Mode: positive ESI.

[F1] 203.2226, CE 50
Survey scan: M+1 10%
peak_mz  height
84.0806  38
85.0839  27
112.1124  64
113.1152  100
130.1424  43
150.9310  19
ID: Ion formula probably C10H27N4+. Some main peaks are unassigned, so the spectrum may be mixed. Observed at 7.8 min.

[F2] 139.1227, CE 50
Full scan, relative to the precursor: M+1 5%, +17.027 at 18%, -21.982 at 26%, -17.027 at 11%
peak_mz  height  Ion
42.0338  6  C2H4N+ loss of C6H11N
70.0650  7  C4H8N+ loss of C4H7N
92.1104  20
98.0964  8  C6H12N+ loss of C2H3N
111.0920  14  C6H11N2+ loss of C2H4
124.1002  6
139.1229  100  C8H15N2+ precursor
ID: Composition C8H15N2+; not identified further. (p = 0.99). Observed at 7.8 min.

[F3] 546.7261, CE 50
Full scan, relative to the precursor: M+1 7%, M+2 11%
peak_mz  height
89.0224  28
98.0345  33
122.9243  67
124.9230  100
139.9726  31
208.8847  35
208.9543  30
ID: Reads as inorganic or metal-containing ion. A better scan would help confirm this. (p = 0.78). Observed at 7.8 min.

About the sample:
Organism or sample type: Homo sapiens (uninfected)
Mass spectrometer: Thermo Orbitrap Exploris 240
Run details: time: 12 h; material: red blood cells; treatment: vehicle (DMSO); health: uninfected; chromatography: HILIC; Atlantis Premier BEH Z-HILIC (100 x 2.1mm, 1.7um)
Data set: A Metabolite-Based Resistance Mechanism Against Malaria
